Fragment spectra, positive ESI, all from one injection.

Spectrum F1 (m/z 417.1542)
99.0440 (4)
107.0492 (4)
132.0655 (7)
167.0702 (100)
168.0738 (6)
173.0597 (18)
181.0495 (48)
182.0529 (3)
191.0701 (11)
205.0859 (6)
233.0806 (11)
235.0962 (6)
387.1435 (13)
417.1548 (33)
[M+H-H2O]+ of C22H26O9; best candidate, uncertain: Ciwujiatone, COc1cc(C(=O)C2COC(c3cc(OC)c(O)c(OC)c3)C2CO)cc(OC)c1O. Class: Furanoid lignans. Estimated probability 0.57. Retention time: 4.6 min.
Ranked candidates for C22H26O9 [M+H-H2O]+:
- Ciwujiatone, COc1cc(C(=O)C2COC(c3cc(OC)c(O)c(OC)c3)C2CO)cc(OC)c1O, p=0.57
- COc1cc(C2OCC3C2COC3(O)c2cc(OC)c(O)c(OC)c2)cc(OC)c1O (in silico), p=0.03
- other, p=0.40
Fragment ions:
- 107.0492 = C7H7O+
- 167.0702 = C9H11O3+
- 173.0597 = C11H9O2+
- 181.0495 = C9H9O4+
- 191.0701 = C11H11O3+
- 205.0859 = C12H13O3+
- 233.0806 = C13H13O4+
- 235.0962 = C13H15O4+
- 387.1435 = C21H23O7+ (loss of CH2O)
- 417.1548 = C22H25O8+ (precursor)

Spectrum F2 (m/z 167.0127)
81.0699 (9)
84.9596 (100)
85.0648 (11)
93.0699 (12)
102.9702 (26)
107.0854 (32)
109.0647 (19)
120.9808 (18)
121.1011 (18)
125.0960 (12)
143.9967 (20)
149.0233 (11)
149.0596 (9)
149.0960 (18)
Probably not a sample metabolite as such: calcium adduct ion, CaC5H7N2O2+. Estimated probability 0.54. Retention time: 4.7 min.

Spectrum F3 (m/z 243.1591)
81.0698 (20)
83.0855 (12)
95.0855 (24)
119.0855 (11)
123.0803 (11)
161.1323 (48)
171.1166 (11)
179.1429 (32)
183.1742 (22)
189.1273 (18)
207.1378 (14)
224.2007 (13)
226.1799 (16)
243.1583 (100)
Ion C13H23O4+, likely [M+H]+ of C13H22O4; structure open. Class: Fatty Acyls. Estimated probability 0.92. Retention time: 4.7 min.
Fragment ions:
- 81.0698 = C6H9+
- 83.0855 = C6H11+
- 95.0855 = C7H11+
- 119.0855 = C9H11+
- 123.0803 = C8H11O+
- 161.1323 = C12H17+ (loss of CH6O4)
- 171.1166 = C13H15+ (loss of H8O4)
- 179.1429 = C12H19O+ (loss of CH2O2 + H2O)
- 189.1273 = C13H17O+ (loss of 3 H2O)
- 207.1378 = C13H19O2+ (loss of 2 H2O)
- 243.1583 = C13H23O4+ (precursor)

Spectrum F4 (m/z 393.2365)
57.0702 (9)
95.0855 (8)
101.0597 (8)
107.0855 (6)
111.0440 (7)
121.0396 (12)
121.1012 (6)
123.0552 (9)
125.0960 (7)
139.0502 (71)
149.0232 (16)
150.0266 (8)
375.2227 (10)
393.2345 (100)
Tentative composition C19H34N2NaO5+. Another ion of the same compound would help confirm this. Estimated probability 0.63. Retention time: 4.7 min.
Fragment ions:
- 57.0702 = C4H9+
- 95.0855 = C7H11+
- 101.0597 = C5H9O2+
- 107.0855 = C8H11+
- 111.0440 = C6H7O2+
- 121.0396 = C6H5N2O+
- 121.1012 = C9H13+
- 123.0552 = C6H7N2O+
- 125.0960 = C8H13O+
- 139.0502 = C6H7N2O2+
- 149.0232 = C8H5O3+
- 393.2345 = C19H34N2NaO5+ (precursor)

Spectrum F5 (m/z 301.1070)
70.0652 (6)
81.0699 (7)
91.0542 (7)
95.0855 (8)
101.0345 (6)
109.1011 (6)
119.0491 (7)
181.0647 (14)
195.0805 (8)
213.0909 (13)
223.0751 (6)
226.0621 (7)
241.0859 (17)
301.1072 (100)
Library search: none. Formula: undetermined. Mass differences fit C2H4O2 to 241.0859. Low-mass fragments fit 101.0345 C3H5N2O2+, 95.0855 C7H11+, 91.0542 C7H7+, 81.0699 C6H9+, 70.0652 C4H8N+. Possible markers: 91.0542 (benzyl or tropylium), 70.0652 (proline immonium). Retention time: 4.7 min.

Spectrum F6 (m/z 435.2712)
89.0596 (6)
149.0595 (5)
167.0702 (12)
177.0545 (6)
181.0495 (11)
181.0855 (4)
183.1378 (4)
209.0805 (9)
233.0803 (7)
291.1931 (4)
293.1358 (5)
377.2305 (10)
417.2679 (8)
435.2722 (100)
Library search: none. Tentative formulas, best first: C23H40NaO6+, score 0.15. Low-mass fragments fit 89.0596 C4H9O2+. Possible markers: 89.0596 (polyethylene glycol unit). Retention time: 4.7 min.

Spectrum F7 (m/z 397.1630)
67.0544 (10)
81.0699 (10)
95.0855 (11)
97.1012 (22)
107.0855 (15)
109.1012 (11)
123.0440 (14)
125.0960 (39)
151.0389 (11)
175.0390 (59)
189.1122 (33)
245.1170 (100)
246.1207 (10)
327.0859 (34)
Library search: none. Tentative formulas, best first: C23H25O6+, score 0.27. Low-mass fragments fit 125.0960 C8H13O+, 123.0440 C7H7O2+, 109.1012 C8H13+, 107.0855 C8H11+, 97.1012 C7H13+, 95.0855 C7H11+, 81.0699 C6H9+, 67.0544 C5H7+. Retention time: 4.7 min.

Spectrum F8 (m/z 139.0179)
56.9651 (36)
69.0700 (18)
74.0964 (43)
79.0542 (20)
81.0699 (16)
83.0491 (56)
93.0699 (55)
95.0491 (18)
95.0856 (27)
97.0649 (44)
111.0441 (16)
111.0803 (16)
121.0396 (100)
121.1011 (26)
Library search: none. Formula: undetermined. Retention time: 4.7 min.

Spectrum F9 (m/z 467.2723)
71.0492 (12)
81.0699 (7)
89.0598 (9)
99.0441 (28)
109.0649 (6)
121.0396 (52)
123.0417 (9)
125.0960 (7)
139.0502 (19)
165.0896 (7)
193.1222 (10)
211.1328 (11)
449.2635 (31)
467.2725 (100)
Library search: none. Tentative formulas, best first: C22H40N2NaO7+, score 0.29. Low-mass fragments fit 139.0502 C6H7N2O2+, 125.0960 C8H13O+, 109.0649 C7H9O+, 99.0441 C5H7O2+, 89.0598 C4H9O2+, 81.0699 C6H9+, 71.0492 C4H7O+. Possible markers: 89.0598 (polyethylene glycol unit). Retention time: 4.8 min.

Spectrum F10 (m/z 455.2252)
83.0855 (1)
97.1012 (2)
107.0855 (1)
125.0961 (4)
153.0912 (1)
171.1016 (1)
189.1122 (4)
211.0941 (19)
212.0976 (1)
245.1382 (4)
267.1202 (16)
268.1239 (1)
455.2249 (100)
Tentative composition C21H36NaO9+. Retention time: 4.8 min.
Fragment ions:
- 83.0855 = C6H11+
- 97.1012 = C7H13+
- 125.0961 = C8H13O+
- 171.1016 = C9H15O3+
- 189.1122 = C9H17O4+
- 211.0941 = C9H16NaO4+
- 245.1382 = C12H21O5+
- 267.1202 = C12H20NaO5+
- 455.2249 = C21H36NaO9+ (precursor)

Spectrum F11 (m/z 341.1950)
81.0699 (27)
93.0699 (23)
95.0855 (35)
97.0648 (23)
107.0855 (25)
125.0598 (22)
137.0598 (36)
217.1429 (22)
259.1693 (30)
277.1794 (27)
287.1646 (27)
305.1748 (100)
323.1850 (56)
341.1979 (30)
Composition C18H29O6+; not identified further. A better scan would help confirm this. Estimated probability 0.93. Retention time: 4.8 min.
Fragment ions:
- 81.0699 = C6H9+
- 93.0699 = C7H9+
- 95.0855 = C7H11+
- 97.0648 = C6H9O+
- 107.0855 = C8H11+
- 125.0598 = C7H9O2+
- 137.0598 = C8H9O2+
- 217.1429 = C11H21O4+
- 259.1693 = C17H23O2+ (loss of CH6O4)
- 277.1794 = C17H25O3+ (loss of CH2O2 + H2O)
- 287.1646 = C18H23O3+ (loss of 3 H2O)
- 305.1748 = C18H25O4+ (loss of 2 H2O)
- 323.1850 = C18H27O5+ (loss of H2O)
- 341.1979 = C18H29O6+ (precursor)

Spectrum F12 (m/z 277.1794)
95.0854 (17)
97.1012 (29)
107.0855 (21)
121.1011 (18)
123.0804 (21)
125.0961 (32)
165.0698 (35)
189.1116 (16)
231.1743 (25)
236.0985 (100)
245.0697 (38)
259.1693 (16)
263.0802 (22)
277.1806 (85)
Composition C17H25O3+; not identified further. Estimated probability 1.00. Retention time: 4.8 min.
Ranked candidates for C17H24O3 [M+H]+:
- 13-Keto-8(14)-Podocarpen-18-oic acid, CC1(C(=O)O)CCCC2(C)C3CCC(=O)C=C3CCC12, p=0.44
- other, p=0.56
Fragment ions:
- 95.0854 = C7H11+
- 97.1012 = C7H13+
- 107.0855 = C8H11+
- 121.1011 = C9H13+
- 123.0804 = C8H11O+
- 125.0961 = C8H13O+
- 231.1743 = C16H23O+ (loss of CH2O2)
- 259.1693 = C17H23O2+ (loss of H2O)
- 277.1806 = C17H25O3+ (precursor)

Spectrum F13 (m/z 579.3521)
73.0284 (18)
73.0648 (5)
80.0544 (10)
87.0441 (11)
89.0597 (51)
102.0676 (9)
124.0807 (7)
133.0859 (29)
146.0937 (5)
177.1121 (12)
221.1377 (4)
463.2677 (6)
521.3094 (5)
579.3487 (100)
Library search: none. Tentative formulas, best first: C32H51O9+, score 0.90. If C32H51O9+: assigned ions: 521.3094 C29H45O8+, 463.2677 C26H39O7+, 87.0441 C4H7O2+, 73.0648 C4H9O+, 73.0284 C3H5O2+. Retention time: 4.8 min.

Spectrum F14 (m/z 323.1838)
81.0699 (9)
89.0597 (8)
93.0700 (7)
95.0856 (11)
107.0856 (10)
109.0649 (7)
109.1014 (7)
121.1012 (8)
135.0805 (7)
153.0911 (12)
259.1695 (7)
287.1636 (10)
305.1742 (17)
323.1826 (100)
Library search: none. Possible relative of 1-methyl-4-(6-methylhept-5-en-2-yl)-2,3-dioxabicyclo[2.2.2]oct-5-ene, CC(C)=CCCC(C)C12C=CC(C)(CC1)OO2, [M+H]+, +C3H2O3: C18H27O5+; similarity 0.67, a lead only. Tentative formulas, best first: C18H27O5+, score 0.90. If C18H27O5+: assigned ions: 305.1742 C18H25O4+, 287.1636 C18H23O3+, 259.1695 C17H23O2+, 153.0911 C9H13O2+, 135.0805 C9H11O+, 121.1012 C9H13+, 109.1014 C8H13+, 109.0649 C7H9O+, 107.0856 C8H11+, 95.0856 C7H11+, 93.0700 C7H9+, 81.0699 C6H9+. Mass differences fit H2O to 305.1742, 2 H2O to 287.1636. Retention time: 4.8 min.

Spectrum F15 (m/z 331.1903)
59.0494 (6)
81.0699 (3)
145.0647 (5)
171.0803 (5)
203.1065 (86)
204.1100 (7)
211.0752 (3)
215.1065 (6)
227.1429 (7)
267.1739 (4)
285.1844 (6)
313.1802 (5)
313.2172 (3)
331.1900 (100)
[M+H]+ of C20H26O4; a weak lead is 15-Hydroxy-7-oxodehydroabietic acid, CC(C)(O)c1ccc2c(c1)C(=O)CC1C(C)(C(=O)O)CCCC21C or something close to it. Estimated probability 0.56. Retention time: 4.8 min.
Ranked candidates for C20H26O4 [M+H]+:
- 15-Hydroxy-7-oxodehydroabietic acid, CC(C)(O)c1ccc2c(c1)C(=O)CC1C(C)(C(=O)O)CCCC21C, p=0.40
- other, p=0.60
Fragment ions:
- 59.0494 = C3H7O+
- 145.0647 = C10H9O+
- 171.0803 = C12H11O+
- 203.1065 = C13H15O2+
- 215.1065 = C14H15O2+
- 227.1429 = C16H19O+
- 267.1739 = C19H23O+ (loss of CH2O2 + H2O)
- 285.1844 = C19H25O2+ (loss of CH2O2)
- 313.1802 = C20H25O3+ (loss of H2O)
- 331.1900 = C20H27O4+ (precursor)

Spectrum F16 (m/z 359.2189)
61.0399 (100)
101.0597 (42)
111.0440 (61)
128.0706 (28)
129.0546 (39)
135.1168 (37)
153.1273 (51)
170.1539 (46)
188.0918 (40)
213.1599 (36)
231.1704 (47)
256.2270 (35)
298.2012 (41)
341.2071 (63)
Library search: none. Formula: undetermined. Low-mass fragments fit 170.1539 C10H20NO+, 153.1273 C10H17O+, 135.1168 C10H15+, 129.0546 C6H9O3+, 128.0706 C6H10NO2+, 111.0440 C6H7O2+, 101.0597 C5H9O2+. Retention time: 4.8 min.

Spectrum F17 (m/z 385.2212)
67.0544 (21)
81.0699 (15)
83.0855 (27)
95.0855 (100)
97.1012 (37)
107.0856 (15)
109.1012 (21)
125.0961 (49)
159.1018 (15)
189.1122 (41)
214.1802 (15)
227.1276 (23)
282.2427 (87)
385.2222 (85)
Tentative composition C20H33O7+. Another ion of the same compound would help confirm this. Estimated probability 0.81. Retention time: 4.8 min.
Fragment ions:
- 67.0544 = C5H7+
- 81.0699 = C6H9+
- 83.0855 = C6H11+
- 95.0855 = C7H11+
- 97.1012 = C7H13+
- 107.0856 = C8H11+
- 109.1012 = C8H13+
- 125.0961 = C8H13O+
- 159.1018 = C8H15O3+
- 189.1122 = C9H17O4+
- 227.1276 = C12H19O4+
- 385.2222 = C20H33O7+ (precursor)

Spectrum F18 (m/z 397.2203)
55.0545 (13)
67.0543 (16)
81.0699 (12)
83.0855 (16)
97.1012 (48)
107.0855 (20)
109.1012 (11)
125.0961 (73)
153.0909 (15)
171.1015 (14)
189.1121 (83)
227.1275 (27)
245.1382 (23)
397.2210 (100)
Tentative composition C21H33O7+. Another ion of the same compound would help confirm this. Estimated probability 0.55. Retention time: 4.8 min.
Fragment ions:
- 55.0545 = C4H7+
- 67.0543 = C5H7+
- 81.0699 = C6H9+
- 83.0855 = C6H11+
- 97.1012 = C7H13+
- 107.0855 = C8H11+
- 109.1012 = C8H13+
- 125.0961 = C8H13O+
- 153.0909 = C9H13O2+
- 171.1015 = C9H15O3+
- 189.1121 = C9H17O4+
- 227.1275 = C12H19O4+
- 245.1382 = C12H21O5+
- 397.2210 = C21H33O7+ (precursor)

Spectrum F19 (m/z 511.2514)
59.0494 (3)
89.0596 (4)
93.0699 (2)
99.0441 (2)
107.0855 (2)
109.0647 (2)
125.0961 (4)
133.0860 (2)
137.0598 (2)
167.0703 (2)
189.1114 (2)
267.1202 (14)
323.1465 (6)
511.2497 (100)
Tentative composition C24H40NaO10+. Estimated probability 0.88. Retention time: 4.8 min.
Fragment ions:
- 59.0494 = C3H7O+
- 89.0596 = C4H9O2+
- 93.0699 = C7H9+
- 99.0441 = C5H7O2+
- 107.0855 = C8H11+
- 109.0647 = C7H9O+
- 125.0961 = C8H13O+
- 133.0860 = C6H13O3+
- 137.0598 = C8H9O2+
- 167.0703 = C9H11O3+
- 189.1114 = C9H17O4+
- 267.1202 = C12H20NaO5+
- 323.1465 = C15H24NaO6+
- 511.2497 = C24H40NaO10+ (precursor)

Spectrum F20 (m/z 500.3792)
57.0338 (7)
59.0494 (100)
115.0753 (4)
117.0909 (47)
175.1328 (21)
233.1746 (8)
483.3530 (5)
Likely PPG (8), CC(O)COC(C)COC(C)COC(C)COC(C)COC(C)COC(C)COC(C)CO (C24H50O9, [M+NH4]+). Class: Organooxygen compounds. Estimated probability 0.72. Retention time: 4.8 min.
Ranked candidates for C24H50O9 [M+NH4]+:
- PPG (8), CC(O)COC(C)COC(C)COC(C)COC(C)COC(C)COC(C)COC(C)CO, p=0.72
- CC(O)COC(C)COC(C)COC(C)COCC(C)OCC(C)OCC(C)OCC(C)O, p=0.06
- other, p=0.22
Fragment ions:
- 57.0338 = C3H5O+
- 59.0494 = C3H7O+
- 117.0909 = C6H13O2+
- 175.1328 = C9H19O3+
- 233.1746 = C12H25O4+
- 483.3530 = C24H51O9+ (loss of NH3)

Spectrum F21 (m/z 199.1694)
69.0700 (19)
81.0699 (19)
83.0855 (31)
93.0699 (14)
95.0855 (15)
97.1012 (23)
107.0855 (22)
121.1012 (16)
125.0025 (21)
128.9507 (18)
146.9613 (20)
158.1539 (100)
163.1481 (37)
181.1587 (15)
Composition C12H23O2+; not identified further. Estimated probability 1.00. Retention time: 4.9 min.
Fragment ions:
- 69.0700 = C5H9+
- 81.0699 = C6H9+
- 83.0855 = C6H11+
- 93.0699 = C7H9+
- 95.0855 = C7H11+
- 97.1012 = C7H13+
- 107.0855 = C8H11+ (loss of C4H12O2)
- 121.1012 = C9H13+ (loss of C3H10O2)
- 163.1481 = C12H19+ (loss of 2 H2O)
- 181.1587 = C12H21O+ (loss of H2O)

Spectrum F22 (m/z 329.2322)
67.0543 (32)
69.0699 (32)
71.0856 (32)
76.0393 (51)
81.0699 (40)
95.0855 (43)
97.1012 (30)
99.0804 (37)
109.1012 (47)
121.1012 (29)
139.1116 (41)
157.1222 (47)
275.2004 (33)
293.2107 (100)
Ion C18H33O5+, likely [M+H]+ of C18H32O5; structure open. Estimated probability 0.82. Retention time: 4.9 min.
Fragment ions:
- 67.0543 = C5H7+
- 69.0699 = C5H9+
- 71.0856 = C5H11+
- 81.0699 = C6H9+
- 95.0855 = C7H11+
- 97.1012 = C7H13+
- 99.0804 = C6H11O+
- 109.1012 = C8H13+
- 121.1012 = C9H13+
- 139.1116 = C9H15O+
- 157.1222 = C9H17O2+
- 275.2004 = C18H27O2+ (loss of 3 H2O)
- 293.2107 = C18H29O3+ (loss of 2 H2O)

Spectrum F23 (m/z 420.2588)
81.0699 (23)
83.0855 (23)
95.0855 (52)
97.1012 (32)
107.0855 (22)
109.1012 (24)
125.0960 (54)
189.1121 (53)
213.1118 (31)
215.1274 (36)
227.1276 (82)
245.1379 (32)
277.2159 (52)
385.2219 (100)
Tentative composition C20H38NO8+. Retention time: 4.9 min.
Fragment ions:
- 81.0699 = C6H9+
- 83.0855 = C6H11+
- 95.0855 = C7H11+
- 97.1012 = C7H13+
- 107.0855 = C8H11+
- 109.1012 = C8H13+
- 125.0960 = C8H13O+
- 189.1121 = C9H17O4+
- 213.1118 = C11H17O4+
- 215.1274 = C11H19O4+
- 227.1276 = C12H19O4+
- 245.1379 = C12H21O5+
- 277.2159 = C18H29O2+
- 385.2219 = C20H33O7+ (loss of H2O + NH3)

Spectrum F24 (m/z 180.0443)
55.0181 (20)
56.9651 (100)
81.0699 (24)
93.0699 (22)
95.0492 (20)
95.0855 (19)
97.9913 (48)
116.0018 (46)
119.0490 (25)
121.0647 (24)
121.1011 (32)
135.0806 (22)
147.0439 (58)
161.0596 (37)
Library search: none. Formula: undetermined. Low-mass fragments fit 55.0181 C3H3O+. Retention time: 4.9 min.

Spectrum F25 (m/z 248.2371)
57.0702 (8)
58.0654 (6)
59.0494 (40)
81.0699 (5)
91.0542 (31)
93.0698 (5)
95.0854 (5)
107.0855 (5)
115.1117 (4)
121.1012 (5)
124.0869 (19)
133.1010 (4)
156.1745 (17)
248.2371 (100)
Composition C17H30N+; not identified further. Class: Benzene and substituted derivatives. Estimated probability 1.00. Retention time: 4.9 min.
Fragment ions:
- 57.0702 = C4H9+
- 58.0654 = C3H8N+
- 81.0699 = C6H9+
- 91.0542 = C7H7+
- 93.0698 = C7H9+
- 95.0854 = C7H11+
- 107.0855 = C8H11+
- 121.1012 = C9H13+
- 133.1010 = C10H13+
- 156.1745 = C10H22N+ (loss of C7H8)
- 248.2371 = C17H30N+ (precursor)

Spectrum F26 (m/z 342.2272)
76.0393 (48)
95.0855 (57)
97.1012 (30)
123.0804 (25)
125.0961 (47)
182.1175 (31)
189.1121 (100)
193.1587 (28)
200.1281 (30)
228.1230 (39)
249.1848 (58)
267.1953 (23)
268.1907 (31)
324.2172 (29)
A weak lead: FA 16:2;O2 amide of glycine, C18H31NO5, [M+H]+. Estimated probability 0.54. Retention time: 4.9 min.
Fragment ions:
- 76.0393 = C2H6NO2+
- 95.0855 = C7H11+
- 97.1012 = C7H13+
- 123.0804 = C8H11O+
- 125.0961 = C8H13O+
- 182.1175 = C10H16NO2+
- 189.1121 = C9H17O4+
- 193.1587 = C13H21O+
- 200.1281 = C10H18NO3+
- 228.1230 = C11H18NO4+
- 249.1848 = C16H25O2+ (loss of C2H7NO3)
- 267.1953 = C16H27O3+ (loss of C2H5NO2)
- 268.1907 = C15H26NO3+ (loss of C3H6O2)
- 324.2172 = C18H30NO4+ (loss of H2O)

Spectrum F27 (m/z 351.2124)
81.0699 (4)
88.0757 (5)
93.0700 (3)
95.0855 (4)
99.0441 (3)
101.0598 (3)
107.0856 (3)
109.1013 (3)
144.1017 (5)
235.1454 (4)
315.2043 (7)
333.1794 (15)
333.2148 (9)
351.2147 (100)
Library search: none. Formula: undetermined. Low-mass fragments fit 144.1017 C7H14NO2+, 109.1013 C8H13+, 107.0856 C8H11+, 101.0598 C5H9O2+, 99.0441 C5H7O2+, 95.0855 C7H11+, 93.0700 C7H9+, 88.0757 C4H10NO+, 81.0699 C6H9+. Retention time: 4.9 min.

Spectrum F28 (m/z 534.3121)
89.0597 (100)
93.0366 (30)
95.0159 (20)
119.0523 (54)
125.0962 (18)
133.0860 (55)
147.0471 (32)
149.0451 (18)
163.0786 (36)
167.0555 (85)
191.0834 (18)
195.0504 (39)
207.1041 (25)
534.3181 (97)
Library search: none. Formula: undetermined. Low-mass fragments fit 133.0860 C6H13O3+, 125.0962 C8H13O+, 89.0597 C4H9O2+. Possible markers: 133.0860 (polyethylene glycol unit), 89.0597 (polyethylene glycol unit). Retention time: 5.0 min.

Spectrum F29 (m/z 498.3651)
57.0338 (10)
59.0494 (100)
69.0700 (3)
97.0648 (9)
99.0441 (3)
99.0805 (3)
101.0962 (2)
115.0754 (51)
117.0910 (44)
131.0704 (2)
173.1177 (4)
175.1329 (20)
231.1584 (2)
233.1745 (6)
Ion C24H52NO9+, likely [M+NH4]+ of C24H48O9; structure open. Class: Organooxygen compounds. Estimated probability 0.86. Retention time: 5.0 min.
Fragment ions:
- 57.0338 = C3H5O+
- 59.0494 = C3H7O+
- 97.0648 = C6H9O+
- 115.0754 = C6H11O2+
- 117.0910 = C6H13O2+
- 173.1177 = C9H17O3+
- 175.1329 = C9H19O3+
- 233.1745 = C12H25O4+

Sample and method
Source given for the study: built environment
MS platform: Q Exactive
Method: C18 positive ESI Q Exactive Plus
Material: metal surface swab
Extract: 50% ethanol
Surface location: stair_handrail
Setting: teaching building
Dataset: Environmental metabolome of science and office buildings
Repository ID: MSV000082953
